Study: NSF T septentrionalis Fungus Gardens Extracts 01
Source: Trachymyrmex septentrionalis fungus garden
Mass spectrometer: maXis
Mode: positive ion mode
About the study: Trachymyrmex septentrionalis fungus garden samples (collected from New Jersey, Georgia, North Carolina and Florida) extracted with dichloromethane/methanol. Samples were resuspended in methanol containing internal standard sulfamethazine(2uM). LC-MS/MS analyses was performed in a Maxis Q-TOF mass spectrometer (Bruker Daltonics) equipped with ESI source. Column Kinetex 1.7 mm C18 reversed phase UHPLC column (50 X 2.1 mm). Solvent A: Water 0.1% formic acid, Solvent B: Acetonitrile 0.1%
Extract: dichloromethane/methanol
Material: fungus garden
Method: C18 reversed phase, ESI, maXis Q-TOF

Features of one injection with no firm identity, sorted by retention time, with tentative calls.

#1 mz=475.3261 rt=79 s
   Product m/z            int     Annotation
       237.886              6
       248.083             10
       249.157            100 C12H22N2NaO2+
       250.166             11
       251.162             13
       252.253              5
       282.841              9
       302.745              6
       322.980              9
       376.263              8
       394.989             12
Identity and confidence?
Ion formula probably C24H44N4NaO4+. Another ion of the same compound would help confirm this.

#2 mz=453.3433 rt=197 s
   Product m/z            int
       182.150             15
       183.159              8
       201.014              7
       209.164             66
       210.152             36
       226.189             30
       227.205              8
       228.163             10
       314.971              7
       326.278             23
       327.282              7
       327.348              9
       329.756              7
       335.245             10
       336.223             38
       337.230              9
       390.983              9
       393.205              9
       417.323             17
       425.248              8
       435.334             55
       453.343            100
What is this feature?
The ion is C24H45N4O4+. A better scan would help confirm this.

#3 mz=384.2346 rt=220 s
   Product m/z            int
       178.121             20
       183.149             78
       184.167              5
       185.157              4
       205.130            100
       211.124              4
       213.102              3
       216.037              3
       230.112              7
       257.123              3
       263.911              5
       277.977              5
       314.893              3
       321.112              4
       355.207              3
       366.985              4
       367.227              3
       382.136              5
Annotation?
No confident match or formula.

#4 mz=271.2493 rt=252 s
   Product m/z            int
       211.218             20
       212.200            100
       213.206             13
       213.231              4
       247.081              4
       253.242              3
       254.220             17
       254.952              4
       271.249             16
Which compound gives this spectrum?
Tentative formulas, best first: C14H31N4O+ (score 0.67, explains 29%). If right, neutral C14H30N4O, [M+H]+.

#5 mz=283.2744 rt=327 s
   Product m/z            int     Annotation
       212.866              5
       212.983              8
       214.219              9
       240.232             67    C15H30NO+
       247.873              7
       254.248            100    C16H32NO+
       255.252             19
       267.099              5
Best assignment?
Likely formula C17H34N2O ([M+H]+, ion C17H35N2O+). A better scan would help confirm this.

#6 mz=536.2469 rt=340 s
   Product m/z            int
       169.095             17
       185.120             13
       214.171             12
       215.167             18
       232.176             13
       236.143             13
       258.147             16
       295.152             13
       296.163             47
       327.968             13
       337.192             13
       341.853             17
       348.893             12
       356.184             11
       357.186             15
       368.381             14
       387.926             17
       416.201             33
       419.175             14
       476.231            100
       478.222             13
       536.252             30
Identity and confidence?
Ion formula probably C25H39NNaO10+. A better scan would help confirm this.

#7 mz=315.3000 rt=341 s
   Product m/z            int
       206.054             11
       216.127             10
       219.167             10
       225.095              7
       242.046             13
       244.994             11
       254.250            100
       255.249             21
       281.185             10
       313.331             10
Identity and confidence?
Ion formula probably C18H39N2O2+. A better scan would help confirm this.

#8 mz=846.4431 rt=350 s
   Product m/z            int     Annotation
       281.138             22    C15H21O5+
       363.218              3
       415.209             82    C24H31O6+
       415.379              3
       416.210             13
       437.194            100    C26H29O6+
       438.196              5
       491.136              4
       574.880              3
       608.085              3
       808.000             49
       809.003              5
Annotation?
Ion formula probably C48H64NO12+. Another ion of the same compound would help confirm this.

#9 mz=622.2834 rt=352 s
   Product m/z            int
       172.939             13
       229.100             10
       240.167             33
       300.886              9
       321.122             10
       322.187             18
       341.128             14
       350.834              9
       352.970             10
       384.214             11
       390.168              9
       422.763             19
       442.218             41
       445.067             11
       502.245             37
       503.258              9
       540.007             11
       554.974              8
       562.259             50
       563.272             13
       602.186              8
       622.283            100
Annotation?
Ion formula probably C29H45NNaO12+.

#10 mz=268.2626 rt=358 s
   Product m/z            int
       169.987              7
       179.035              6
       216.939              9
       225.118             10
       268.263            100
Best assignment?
Ion formula probably C17H34NO+. Possibly formed in the source.

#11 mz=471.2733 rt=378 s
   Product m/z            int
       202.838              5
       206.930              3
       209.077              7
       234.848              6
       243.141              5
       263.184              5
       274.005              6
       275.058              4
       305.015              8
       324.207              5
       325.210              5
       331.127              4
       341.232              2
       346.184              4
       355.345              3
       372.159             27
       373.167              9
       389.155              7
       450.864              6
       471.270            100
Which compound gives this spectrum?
Ion formula probably C26H40NaO6+. A better scan would help confirm this.

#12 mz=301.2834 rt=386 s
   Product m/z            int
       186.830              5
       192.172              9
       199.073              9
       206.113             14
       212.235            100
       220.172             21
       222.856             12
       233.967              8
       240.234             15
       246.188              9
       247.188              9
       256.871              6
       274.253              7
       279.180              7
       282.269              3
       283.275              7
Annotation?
Ion formula probably C17H37N2O2+. A better scan would help confirm this.

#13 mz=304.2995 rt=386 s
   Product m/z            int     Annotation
       212.237            100     C14H30N+
       213.239             12
       220.169              8
       302.245             10
       304.299             49    precursor
What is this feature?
The ion is C21H38N+. Class: Benzene and substituted derivatives. A better scan would help confirm this.

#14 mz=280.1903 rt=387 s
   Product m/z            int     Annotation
       195.090             11  C10H13NO3+•
       224.128            100   C12H18NO3+
       225.131             12
       226.132              5
       280.191             63    precursor
What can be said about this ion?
Likely formula C16H25NO3 ([M+H]+, ion C16H26NO3+). A better scan would help confirm this.

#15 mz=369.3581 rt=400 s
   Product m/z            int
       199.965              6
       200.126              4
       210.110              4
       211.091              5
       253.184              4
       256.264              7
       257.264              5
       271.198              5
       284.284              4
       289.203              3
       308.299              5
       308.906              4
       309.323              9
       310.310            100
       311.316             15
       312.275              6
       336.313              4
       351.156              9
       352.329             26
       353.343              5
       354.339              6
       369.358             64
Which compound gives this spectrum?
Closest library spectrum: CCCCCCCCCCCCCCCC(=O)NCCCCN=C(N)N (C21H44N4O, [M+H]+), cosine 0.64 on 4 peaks; too weak to name it. Tentative formulas, best first: C21H45N4O+ (score 0.71, explains 32%). If right, neutral C21H44N4O, [M+H]+. Under C21H45N4O+: fragment formulas: 310.310 C20H40NO+, 256.264 C16H34NO+.

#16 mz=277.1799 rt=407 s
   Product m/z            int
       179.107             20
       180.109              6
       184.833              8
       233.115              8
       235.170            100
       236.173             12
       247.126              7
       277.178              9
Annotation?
The ion is C17H25O3+. A better scan would help confirm this.

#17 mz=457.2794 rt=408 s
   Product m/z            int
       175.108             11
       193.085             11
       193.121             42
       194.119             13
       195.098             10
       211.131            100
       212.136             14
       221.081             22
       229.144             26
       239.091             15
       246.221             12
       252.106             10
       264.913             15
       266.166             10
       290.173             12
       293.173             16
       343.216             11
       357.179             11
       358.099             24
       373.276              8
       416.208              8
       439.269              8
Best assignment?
The ion is C24H41O8+.

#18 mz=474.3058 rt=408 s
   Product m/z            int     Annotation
       175.116              5
       176.086              3
       185.007              3
       193.123              6
       194.124              4
       207.123              3
       211.132            100    C12H19O3+
       212.079              3
       212.135             11
       222.100              3
       229.143             35    C12H21O4+
       230.145              3
       247.153              3
       303.115              5
       321.166              7
       339.176              4
       393.151              3
       413.147              9
       414.150              3
       439.262              5
       457.270              3
What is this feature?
The ion is C24H44NO8+. A better scan would help confirm this.

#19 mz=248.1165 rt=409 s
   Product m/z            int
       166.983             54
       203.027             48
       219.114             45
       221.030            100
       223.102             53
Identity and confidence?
Ion formula probably C10H19ClN3O2+. A better scan would help confirm this. Much of the strong signal is not assigned to this ion.

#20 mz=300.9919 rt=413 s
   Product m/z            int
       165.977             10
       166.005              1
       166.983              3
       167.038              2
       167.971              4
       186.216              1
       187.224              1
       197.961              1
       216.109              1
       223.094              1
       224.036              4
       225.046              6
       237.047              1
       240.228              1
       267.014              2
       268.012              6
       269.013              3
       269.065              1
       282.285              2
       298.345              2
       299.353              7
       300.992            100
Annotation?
Likely formula C14H8N2S3 ([M+H]+, ion C14H9N2S3+).

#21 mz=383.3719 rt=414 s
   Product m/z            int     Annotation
       221.065              4
       265.736              4
       266.322              6
       285.203              6
       307.134              5
       309.153              4
       321.186              4
       322.309             57
       323.342             26    C21H43N2+
       324.325            100    C21H42NO+
       325.331             23
       326.332              9
       339.695              6
       341.355              4
       346.208              4
       364.331              3
       365.359              3
       366.343             11
       367.353              4
       381.322              4
       381.344              4
       383.374             35    precursor
What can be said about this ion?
Likely formula C22H46N4O ([M+H]+, ion C22H47N4O+). A better scan would help confirm this.
Ranked candidates for C22H46N4O [M+H]+: CCCCCCCCCCCCCCCCC(=O)NCCCCNC(=N)N (in silico) 17% | not listed 83%

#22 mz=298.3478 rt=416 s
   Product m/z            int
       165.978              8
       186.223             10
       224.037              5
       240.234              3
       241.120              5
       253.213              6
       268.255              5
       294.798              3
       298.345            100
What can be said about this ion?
Ion formula probably C20H44N+. A better scan would help confirm this.
